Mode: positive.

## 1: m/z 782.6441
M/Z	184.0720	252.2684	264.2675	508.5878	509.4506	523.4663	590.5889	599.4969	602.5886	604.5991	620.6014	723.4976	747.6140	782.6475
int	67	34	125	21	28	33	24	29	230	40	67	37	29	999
C46H88NO8+; most likely C46H89NO9 as [M+H-H2O]+. No structure assigned. RT = 10.0 min.
Peak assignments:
184.0720: C9H12O4+•
252.2684: C17H34N+
264.2675: C18H34N+
590.5889: C39H76NO2+ (C7H12O6 lost)
602.5886: C40H76NO2+ (C6H12O6 lost)
604.5991: C40H78NO2+ (C6H10O6 lost)
747.6140: C46H83O7+ (H2O + NH3 lost)
782.6475: C46H88NO8+ (precursor)

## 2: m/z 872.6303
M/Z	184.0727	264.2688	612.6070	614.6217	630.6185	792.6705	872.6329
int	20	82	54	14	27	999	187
Tentative composition C48H90NO10S+. RT = 6.8 min.
Peak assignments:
264.2688: C18H34N+
792.6705: C48H90NO7+ (SO3 lost)
872.6329: C48H90NO10S+ (precursor)

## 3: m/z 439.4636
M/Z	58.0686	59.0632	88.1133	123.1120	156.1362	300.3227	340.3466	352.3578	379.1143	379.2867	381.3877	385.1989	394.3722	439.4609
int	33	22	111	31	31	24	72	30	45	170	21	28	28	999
The ion is C28H59N2O+. This scan alone may not settle the call. RT = 5.2 min

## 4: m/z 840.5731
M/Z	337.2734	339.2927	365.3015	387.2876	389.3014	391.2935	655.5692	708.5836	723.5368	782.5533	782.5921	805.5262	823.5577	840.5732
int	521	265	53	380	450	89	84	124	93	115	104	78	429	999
The ion is C46H83NO10P+. Likely class: Glycerophospholipids. RT = 5.3 min.
Peak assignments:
337.2734: C21H37O3+
339.2927: C24H37N+•
387.2876: C25H39O3+
655.5692: C43H75O4+ (C3H8NO6P lost)
708.5836: C43H81O5P+•
840.5732: C46H83NO10P+ (precursor)

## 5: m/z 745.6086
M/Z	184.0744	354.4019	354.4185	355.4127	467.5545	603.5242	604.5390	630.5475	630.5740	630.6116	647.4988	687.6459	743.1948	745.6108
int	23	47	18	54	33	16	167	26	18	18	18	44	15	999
Tentative composition C45H86KO5+. Another ion of the same compound would help confirm this. RT = 9.7 min

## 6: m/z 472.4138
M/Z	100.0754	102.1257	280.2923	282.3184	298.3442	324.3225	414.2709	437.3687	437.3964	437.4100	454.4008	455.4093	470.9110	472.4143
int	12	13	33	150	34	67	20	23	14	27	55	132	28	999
The ion is C31H54NO2+. Another ion of the same compound would help confirm this. RT = 5.8 min

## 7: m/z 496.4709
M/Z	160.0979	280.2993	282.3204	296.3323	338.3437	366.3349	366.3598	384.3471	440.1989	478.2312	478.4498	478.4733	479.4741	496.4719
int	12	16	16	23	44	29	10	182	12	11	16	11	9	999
Candidate ion formulas, none certain: C31H62NO3+ (43% of fragment height). Under C31H62NO3+: fragments: 384.3471 C23H46NO3+, 366.3349 C23H44NO2+, 296.3323 C20H42N+, 280.2993 C19H38N+. RT = 7.9 min

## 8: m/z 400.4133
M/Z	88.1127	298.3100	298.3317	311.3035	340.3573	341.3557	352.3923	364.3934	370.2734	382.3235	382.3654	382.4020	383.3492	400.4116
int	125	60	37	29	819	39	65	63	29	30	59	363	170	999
Tentative composition C25H54NO2+. RT = 5.4 min.
Peak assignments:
88.1127: C5H14N+
298.3100: C19H40NO+ (C6H14O lost)
340.3573: C22H46NO+ (C3H8O lost)
352.3923: C24H50N+ (CH4O2 lost)
364.3934: C25H50N+ (2 H2O lost)
382.4020: C25H52NO+ (H2O lost)
400.4116: C25H54NO2+ (precursor)

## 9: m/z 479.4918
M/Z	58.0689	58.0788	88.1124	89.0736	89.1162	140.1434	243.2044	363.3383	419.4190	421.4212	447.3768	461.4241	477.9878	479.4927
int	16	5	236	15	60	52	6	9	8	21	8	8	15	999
Candidate ion formulas, none certain: C31H63N2O+ (36% of fragment height). Low-mass fragments fit 140.1434 C9H18N+, 88.1124 C5H14N+. RT = 5.3 min

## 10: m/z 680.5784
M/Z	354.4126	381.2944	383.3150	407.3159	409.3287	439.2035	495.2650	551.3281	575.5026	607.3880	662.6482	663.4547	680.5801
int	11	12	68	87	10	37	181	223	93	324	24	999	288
Tentative composition C41H78NO6+. This scan alone may not settle the call. Some main peaks are unassigned, so the spectrum may be mixed. RT = 8.6 min

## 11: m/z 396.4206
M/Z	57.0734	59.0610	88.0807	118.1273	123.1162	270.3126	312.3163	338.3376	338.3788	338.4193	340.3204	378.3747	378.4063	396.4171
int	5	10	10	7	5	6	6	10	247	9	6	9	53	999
Candidate ion formulas, none certain: C26H54NO+ (34% of fragment height). The first would be C26H53NO as [M+H]+. RT = 5.6 min

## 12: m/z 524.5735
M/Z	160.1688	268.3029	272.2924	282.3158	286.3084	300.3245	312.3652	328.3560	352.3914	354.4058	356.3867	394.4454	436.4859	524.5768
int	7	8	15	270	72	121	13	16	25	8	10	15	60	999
C35H74NO+; most likely C35H74NO as [M]+. No structure assigned. Likely class: Organonitrogen compounds. RT = 10.6 min.
Peak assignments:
282.3158: C19H40N+
286.3084: C18H40NO+
300.3245: C19H42NO+
328.3560: C21H46NO+ (C14H28 lost)
352.3914: C24H50N+ (C11H24O lost)
436.4859: C30H62N+ (C5H12O lost)
524.5768: C35H74NO+ (precursor)

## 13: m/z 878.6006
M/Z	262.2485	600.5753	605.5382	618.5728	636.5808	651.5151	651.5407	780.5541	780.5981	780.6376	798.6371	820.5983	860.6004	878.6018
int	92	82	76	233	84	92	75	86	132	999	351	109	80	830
Tentatively the lipid SHexCer 40:2;O3 (C46H87NO12S, [M+H]+). RT = 6.3 min.
Peak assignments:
600.5753: C37H78NO2S+
780.6376: C46H86NO8+ (H2O4S lost)
820.5983: C44H86NO10S+ (C2H2O2 lost)
878.6018: C46H88NO12S+ (precursor)

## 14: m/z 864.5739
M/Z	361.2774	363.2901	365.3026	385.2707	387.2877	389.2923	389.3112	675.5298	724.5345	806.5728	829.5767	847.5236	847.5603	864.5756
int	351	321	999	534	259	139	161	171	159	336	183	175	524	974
Tentative composition C48H83NO10P+. Likely class: Glycerophospholipids. RT = 5.3 min.
Peak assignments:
361.2774: C26H35N+•
363.2901: C23H39O3+
365.3026: C23H41O3+
385.2707: C18H42O6P+
387.2877: C25H39O3+
389.2923: C24H39NO3+•
864.5756: C48H83NO10P+ (precursor)

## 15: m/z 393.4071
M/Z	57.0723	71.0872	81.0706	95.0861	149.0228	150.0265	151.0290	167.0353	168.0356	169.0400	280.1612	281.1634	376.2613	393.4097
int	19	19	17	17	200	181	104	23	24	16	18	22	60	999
Low-mass fragments fit 95.0861 C7H11+, 81.0706 C6H9+. RT = 8.7 min

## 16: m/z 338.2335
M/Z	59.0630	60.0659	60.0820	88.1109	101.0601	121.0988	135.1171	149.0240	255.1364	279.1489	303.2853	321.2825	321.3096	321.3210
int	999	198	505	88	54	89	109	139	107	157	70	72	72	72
Low-mass fragments fit 135.1171 C10H15+, 101.0601 C5H9O2+. RT = 11.4 min

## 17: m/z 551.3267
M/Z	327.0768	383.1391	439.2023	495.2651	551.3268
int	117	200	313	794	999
C34H48O4P+; most likely C34H47O4P as [M+H]+. No structure assigned. RT = 7.6 min.
Peak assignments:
327.0768: C18H16O4P+
383.1391: C22H24O4P+ (C12H24 lost)
439.2023: C26H32O4P+ (C8H16 lost)
495.2651: C30H40O4P+ (C4H8 lost)
551.3268: C34H48O4P+ (precursor)
Structure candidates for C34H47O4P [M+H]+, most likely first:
bis(2,4-ditert-butylphenyl) phenyl phosphate, CC(C)(C)c1ccc(OP(=O)(Oc2ccccc2)Oc2ccc(C(C)(C)C)cc2C(C)(C)C)c(C(C)(C)C)c1 0.28
CC(C)(C)c1ccc(OP(=O)(Oc2ccc(C(C)(C)C)cc2)Oc2ccc(C(C)(C)C)cc2C(C)(C)C)cc1 (in silico) 0.03
not listed 0.69

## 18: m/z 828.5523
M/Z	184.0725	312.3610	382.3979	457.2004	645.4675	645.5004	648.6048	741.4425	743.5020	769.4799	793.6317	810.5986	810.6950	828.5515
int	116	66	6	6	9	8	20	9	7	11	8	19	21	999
C48H79NO8P+; most likely C48H78NO8P as [M+H]+. No structure assigned. Likely class: Glycerophospholipids. RT = 5.4 min.
Peak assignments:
184.0725: C5H15NO4P+
312.3610: C21H46N+
648.6048: C45H78NO+ (C3HO7P lost)
743.5020: C44H72O7P+ (C4H7NO lost)
769.4799: C45H70O8P+ (C3H9N lost)
828.5515: C48H79NO8P+ (precursor)

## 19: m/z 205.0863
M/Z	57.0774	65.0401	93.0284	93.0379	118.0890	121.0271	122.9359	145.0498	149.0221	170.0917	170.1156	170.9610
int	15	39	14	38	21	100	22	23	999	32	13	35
Tentative composition C12H13O3+. This scan alone may not settle the call. RT = 5.2 min.
Peak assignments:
149.0221: C8H5O3+ (C4H8 lost)
Structure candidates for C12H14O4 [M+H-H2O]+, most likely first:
Monobutyl phthalate, CCCCOC(=O)c1ccccc1C(=O)O 0.43
not listed 0.57

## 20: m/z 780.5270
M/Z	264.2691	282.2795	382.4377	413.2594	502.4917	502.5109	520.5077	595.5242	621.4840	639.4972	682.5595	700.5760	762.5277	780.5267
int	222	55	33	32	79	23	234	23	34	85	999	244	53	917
Tentatively CCCCCCCCCCCCCC=CC(O)C(COC1OC(CO)C(O)C(O)C1OS(=O)(=O)O)NC(=O)CCCCCCCCCCCCCCC or a related isomer (C40H77NO11S, [M+H]+). Likely class: Sphingolipids. RT = 5.0 min.
Peak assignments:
264.2691: C18H34N+
282.2795: C18H36NO+
520.5077: C34H66NO2+
639.4972: C38H71O5S+ (C2H7NO6 lost)
682.5595: C40H76NO7+ (H2O4S lost)
700.5760: C40H78NO8+ (SO3 lost)
780.5267: C40H78NO11S+ (precursor)

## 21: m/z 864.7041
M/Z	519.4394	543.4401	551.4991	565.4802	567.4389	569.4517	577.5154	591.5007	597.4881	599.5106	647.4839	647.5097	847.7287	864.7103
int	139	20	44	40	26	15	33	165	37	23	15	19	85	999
The ion is C55H94NO6+. Likely class: Glycerolipids. This scan alone may not settle the call. RT = 9.5 min.
Peak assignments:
519.4394: C33H59O4+
543.4401: C35H59O4+
551.4991: C35H67O4+
565.4802: C35H65O5+
567.4389: C37H59O4+
577.5154: C37H69O4+
597.4881: C39H65O4+
647.5097: C39H69NO6+•
864.7103: C55H94NO6+ (precursor)

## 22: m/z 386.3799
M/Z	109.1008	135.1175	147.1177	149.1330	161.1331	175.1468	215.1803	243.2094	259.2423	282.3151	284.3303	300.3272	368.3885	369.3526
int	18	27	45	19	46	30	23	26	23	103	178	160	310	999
C27H48N+; most likely C27H47N as [M+H]+. No structure assigned. Likely class: Steroids and steroid derivatives. RT = 6.0 min.
Peak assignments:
147.1177: C11H15+
161.1331: C12H17+
282.3151: C19H40N+ (C8H8 lost)
284.3303: C19H42N+ (C8H6 lost)
369.3526: C27H45+ (NH3 lost)
Structure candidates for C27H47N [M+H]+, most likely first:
CC(C)CCCC(C)C1CCC2C3CC=C4CC(N)CCC4(C)C3CCC12C 0.48
not listed 0.52

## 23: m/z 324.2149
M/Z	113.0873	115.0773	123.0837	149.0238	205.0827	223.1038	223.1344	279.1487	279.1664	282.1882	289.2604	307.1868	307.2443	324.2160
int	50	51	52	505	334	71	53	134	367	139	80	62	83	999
Tentative composition C18H30NO4+. This scan alone may not settle the call. RT = 8.7 min

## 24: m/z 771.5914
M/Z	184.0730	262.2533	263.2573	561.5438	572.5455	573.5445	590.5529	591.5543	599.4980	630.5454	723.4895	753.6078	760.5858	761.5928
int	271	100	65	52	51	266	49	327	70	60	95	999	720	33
Tentative composition C44H84O8P+. Another ion of the same compound would help confirm this. RT = 6.7 min

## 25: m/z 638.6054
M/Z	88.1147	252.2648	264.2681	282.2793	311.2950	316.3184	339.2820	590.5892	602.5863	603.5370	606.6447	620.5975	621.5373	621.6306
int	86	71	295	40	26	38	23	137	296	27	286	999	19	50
Likely inorganic or metal-containing ion. RT = 9.7 min

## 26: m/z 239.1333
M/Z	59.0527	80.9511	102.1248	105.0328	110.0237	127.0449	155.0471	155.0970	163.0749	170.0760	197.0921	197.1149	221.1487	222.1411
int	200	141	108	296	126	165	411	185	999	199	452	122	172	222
No confident match or formula. RT = 11.4 min

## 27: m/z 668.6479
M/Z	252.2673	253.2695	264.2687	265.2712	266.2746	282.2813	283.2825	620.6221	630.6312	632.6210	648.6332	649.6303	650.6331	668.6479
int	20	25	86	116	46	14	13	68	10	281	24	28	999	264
Tentative composition C42H84NO4+. The selected precursor is its M+2 isotope peak. RT = 8.2 min

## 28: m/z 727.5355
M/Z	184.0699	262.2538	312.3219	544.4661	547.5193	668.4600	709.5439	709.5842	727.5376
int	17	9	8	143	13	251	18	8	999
Likely the lipid SM 33:1;O3 (C38H77N2O7P, [M+Na]+). RT = 5.3 min.
Peak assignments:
668.4600: C35H68NNaO7P+ (C3H9N lost)
727.5376: C38H77N2NaO7P+ (precursor)

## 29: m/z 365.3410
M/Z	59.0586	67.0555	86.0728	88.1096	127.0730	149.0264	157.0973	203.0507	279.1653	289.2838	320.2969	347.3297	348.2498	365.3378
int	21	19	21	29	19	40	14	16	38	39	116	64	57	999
Neutral losses: H2O to 347.3297. RT = 5.2 min

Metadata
Sample origin: Mus musculus
Treatment: high-fat diet
Time: 24 weeks of age
Material: dorsal root ganglia
Strain: C57BL/6
Project: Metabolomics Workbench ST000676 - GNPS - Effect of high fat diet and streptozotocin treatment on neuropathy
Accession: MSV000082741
